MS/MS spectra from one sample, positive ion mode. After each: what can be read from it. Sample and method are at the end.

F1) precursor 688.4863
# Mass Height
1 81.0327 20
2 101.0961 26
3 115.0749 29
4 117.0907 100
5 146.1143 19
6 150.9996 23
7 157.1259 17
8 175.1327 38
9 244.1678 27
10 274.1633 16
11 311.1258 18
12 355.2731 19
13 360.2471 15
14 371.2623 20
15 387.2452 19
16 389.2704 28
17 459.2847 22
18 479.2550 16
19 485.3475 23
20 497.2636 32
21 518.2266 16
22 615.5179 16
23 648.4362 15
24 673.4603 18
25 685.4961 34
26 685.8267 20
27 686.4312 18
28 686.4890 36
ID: By mass alone: 117.0907 C6H13O2+, 101.0961 C6H13O+. Formula: undetermined. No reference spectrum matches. Retention time: 477 s.

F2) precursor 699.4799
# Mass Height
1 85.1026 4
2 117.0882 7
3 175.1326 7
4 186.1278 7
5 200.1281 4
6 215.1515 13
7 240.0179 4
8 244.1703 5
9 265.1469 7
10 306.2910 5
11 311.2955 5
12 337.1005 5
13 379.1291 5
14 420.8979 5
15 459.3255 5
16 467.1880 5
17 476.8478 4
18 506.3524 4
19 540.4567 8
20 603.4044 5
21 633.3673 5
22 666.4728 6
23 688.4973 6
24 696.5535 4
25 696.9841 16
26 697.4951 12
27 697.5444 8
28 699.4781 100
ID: Tentative composition C40H68NaO8+. Another ion of the same compound would help confirm this. Retention time: 477 s.

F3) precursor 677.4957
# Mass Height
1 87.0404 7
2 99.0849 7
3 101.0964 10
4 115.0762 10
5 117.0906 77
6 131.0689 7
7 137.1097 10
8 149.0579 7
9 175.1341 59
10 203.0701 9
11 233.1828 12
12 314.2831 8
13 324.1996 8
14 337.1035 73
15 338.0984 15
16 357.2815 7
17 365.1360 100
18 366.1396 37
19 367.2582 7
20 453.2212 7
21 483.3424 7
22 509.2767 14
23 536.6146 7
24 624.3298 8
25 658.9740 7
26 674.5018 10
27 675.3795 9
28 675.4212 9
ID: By mass alone: 117.0906 C6H13O2+, 101.0964 C6H13O+. Formula: undetermined. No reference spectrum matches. Retention time: 478 s.

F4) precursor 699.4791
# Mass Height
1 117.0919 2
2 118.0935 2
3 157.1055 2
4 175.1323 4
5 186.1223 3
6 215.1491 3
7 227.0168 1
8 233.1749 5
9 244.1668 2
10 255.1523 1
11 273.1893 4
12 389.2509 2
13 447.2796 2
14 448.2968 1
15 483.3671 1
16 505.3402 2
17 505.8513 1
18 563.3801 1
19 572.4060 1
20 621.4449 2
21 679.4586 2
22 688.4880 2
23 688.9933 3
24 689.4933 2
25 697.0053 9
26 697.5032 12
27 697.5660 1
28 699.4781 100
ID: Tentative composition C40H68NaO8+. Another ion of the same compound would help confirm this. Retention time: 480 s.

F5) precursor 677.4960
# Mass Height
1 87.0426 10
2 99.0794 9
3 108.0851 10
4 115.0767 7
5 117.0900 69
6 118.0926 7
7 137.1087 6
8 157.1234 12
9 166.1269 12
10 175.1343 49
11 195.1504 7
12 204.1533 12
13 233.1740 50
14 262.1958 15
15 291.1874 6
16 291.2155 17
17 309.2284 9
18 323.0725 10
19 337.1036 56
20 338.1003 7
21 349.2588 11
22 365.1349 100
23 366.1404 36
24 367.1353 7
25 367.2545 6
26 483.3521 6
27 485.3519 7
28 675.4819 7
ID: Tentative composition C40H69O8+. A better scan would help confirm this. Retention time: 480 s.

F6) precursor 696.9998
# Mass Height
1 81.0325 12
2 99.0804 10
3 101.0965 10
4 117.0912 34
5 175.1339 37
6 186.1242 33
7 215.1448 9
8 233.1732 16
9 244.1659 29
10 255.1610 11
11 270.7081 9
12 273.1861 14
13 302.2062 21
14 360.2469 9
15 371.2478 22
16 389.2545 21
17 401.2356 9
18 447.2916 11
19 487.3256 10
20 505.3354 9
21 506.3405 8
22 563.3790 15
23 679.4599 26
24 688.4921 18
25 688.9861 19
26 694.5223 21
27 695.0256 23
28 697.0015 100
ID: By mass alone: 117.0912 C6H13O2+, 101.0965 C6H13O+, 99.0804 C6H11O+. Formula: undetermined. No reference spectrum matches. Retention time: 481 s.

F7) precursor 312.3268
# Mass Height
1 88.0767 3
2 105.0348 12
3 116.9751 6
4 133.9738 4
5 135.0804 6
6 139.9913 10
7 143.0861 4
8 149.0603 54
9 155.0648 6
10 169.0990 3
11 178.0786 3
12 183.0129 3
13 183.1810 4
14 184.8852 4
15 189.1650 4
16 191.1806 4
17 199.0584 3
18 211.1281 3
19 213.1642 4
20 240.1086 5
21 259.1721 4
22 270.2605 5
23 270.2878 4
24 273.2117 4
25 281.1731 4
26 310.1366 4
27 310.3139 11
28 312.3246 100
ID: Composition C20H42NO+; not identified further. A better scan would help confirm this. Retention time: 481 s.

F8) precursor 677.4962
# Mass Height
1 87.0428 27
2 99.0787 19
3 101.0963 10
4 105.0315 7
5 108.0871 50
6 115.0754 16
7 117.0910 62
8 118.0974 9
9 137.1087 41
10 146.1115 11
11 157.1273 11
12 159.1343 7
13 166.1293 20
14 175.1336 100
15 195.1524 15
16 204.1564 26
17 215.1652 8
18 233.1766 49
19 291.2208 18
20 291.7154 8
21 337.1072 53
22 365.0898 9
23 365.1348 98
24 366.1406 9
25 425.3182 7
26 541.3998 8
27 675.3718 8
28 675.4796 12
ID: Tentative composition C40H69O8+. A better scan would help confirm this. Retention time: 481 s.

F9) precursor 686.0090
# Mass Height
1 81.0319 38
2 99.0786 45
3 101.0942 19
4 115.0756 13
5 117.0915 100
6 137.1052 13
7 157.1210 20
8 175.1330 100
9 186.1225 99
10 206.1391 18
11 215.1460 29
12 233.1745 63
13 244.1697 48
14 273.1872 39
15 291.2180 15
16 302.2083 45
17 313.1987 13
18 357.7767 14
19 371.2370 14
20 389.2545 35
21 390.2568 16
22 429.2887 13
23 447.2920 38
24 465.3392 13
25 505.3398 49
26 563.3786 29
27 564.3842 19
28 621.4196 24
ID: By mass alone: 117.0915 C6H13O2+, 115.0756 C6H11O2+. Formula: undetermined. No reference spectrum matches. Retention time: 482 s.

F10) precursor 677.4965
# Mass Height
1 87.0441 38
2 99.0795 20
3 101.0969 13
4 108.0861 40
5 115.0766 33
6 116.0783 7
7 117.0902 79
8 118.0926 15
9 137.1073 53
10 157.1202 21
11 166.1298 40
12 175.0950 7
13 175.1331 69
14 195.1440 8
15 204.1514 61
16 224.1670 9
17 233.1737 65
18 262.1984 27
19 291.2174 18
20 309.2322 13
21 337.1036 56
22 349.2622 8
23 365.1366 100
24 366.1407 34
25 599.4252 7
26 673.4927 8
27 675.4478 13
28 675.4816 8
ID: Tentative composition C40H69O8+. A better scan would help confirm this. Retention time: 482 s.

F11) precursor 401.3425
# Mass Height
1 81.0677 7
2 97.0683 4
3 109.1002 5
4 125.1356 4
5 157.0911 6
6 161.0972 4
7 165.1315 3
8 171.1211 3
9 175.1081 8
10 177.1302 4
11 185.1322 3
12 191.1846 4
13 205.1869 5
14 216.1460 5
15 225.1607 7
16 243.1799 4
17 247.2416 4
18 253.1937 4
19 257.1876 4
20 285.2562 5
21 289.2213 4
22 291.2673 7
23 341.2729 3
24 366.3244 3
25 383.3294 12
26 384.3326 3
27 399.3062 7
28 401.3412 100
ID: Tentative composition C27H45O2+. Retention time: 482 s.

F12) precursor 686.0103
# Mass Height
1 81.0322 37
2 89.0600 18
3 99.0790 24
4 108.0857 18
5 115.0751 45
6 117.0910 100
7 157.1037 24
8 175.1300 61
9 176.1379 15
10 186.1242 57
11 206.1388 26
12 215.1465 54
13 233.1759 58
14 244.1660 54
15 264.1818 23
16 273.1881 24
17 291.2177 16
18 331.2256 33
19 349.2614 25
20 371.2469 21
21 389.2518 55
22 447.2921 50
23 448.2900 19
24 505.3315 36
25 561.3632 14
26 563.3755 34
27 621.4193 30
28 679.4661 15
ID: By mass alone: 117.0910 C6H13O2+, 115.0751 C6H11O2+, 89.0600 C4H9O2+. Often a marker: 89.0600 (polyethylene glycol unit); isomers are possible. Formula: undetermined. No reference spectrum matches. Retention time: 483 s.

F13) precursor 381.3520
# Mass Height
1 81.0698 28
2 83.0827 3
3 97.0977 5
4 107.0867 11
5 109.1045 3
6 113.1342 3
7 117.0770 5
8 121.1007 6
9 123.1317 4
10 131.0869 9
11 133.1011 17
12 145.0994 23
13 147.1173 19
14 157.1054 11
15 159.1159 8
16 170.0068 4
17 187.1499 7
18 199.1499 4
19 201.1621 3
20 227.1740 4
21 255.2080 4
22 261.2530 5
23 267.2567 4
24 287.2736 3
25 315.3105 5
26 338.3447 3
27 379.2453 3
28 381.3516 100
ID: Tentative composition C28H45+. A better scan would help confirm this. Retention time: 484 s.

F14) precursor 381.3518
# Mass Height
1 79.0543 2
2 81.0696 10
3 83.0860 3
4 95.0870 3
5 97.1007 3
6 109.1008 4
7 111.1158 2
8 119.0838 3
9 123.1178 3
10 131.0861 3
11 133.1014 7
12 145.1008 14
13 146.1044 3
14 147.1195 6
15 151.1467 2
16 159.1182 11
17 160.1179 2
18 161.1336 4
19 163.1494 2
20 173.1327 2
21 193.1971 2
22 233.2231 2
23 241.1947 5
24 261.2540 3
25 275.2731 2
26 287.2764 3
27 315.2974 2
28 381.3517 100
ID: Tentative composition C28H45+. A better scan would help confirm this. Retention time: 485 s.

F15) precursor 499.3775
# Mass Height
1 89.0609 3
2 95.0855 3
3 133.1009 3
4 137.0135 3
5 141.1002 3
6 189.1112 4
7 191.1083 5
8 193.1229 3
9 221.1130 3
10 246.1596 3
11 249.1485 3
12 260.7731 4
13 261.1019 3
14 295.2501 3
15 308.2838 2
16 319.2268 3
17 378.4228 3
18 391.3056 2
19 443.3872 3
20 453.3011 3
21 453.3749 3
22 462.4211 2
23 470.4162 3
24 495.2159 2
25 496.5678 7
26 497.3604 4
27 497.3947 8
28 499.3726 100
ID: By mass alone: 133.1009 C10H13+, 95.0855 C7H11+. Formula: undetermined. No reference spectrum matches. Retention time: 485 s.

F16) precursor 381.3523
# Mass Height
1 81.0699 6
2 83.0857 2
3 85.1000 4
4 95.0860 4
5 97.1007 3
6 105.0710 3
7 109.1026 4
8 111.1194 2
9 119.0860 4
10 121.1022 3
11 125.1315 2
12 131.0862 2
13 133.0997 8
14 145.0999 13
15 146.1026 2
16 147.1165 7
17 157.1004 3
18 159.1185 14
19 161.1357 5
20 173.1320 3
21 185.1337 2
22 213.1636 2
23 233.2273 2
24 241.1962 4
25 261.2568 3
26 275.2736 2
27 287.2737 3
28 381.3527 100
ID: Composition C28H45+; not identified further. A better scan would help confirm this. Retention time: 486 s.

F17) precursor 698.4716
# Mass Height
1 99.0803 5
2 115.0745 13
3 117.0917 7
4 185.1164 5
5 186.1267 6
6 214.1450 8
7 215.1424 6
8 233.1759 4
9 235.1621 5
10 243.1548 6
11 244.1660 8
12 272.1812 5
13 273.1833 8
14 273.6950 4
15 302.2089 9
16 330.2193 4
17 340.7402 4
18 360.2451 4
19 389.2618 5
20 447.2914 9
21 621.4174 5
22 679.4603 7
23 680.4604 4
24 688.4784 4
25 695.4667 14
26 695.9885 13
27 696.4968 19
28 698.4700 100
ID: Neutral losses: H2O to 680.4604. By mass alone: 99.0803 C6H11O+. Formula: undetermined. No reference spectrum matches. Retention time: 486 s.

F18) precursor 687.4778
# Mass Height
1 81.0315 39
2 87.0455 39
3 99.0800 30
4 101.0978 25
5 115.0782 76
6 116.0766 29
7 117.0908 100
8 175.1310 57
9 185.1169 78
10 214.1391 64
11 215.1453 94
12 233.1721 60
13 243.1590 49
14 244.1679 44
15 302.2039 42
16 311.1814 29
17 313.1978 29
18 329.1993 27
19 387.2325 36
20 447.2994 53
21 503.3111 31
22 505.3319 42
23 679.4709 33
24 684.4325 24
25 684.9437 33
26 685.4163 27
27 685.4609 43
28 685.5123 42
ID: By mass alone: 117.0908 C6H13O2+. Formula: undetermined. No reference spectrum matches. Retention time: 486 s.

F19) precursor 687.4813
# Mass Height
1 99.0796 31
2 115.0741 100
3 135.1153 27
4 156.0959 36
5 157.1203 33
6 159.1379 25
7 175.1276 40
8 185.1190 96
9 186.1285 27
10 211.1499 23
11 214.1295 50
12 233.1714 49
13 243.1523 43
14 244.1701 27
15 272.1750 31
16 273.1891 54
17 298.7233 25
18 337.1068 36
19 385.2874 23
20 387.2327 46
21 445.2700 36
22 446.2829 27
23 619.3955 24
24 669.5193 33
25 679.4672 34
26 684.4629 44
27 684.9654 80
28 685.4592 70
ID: By mass alone: 159.1379 C9H19O2+. Formula: undetermined. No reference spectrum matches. Retention time: 488 s.

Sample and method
Source: Homo sapiens
Instrument: maXis
Material: feces
Study: Danone fermentation study
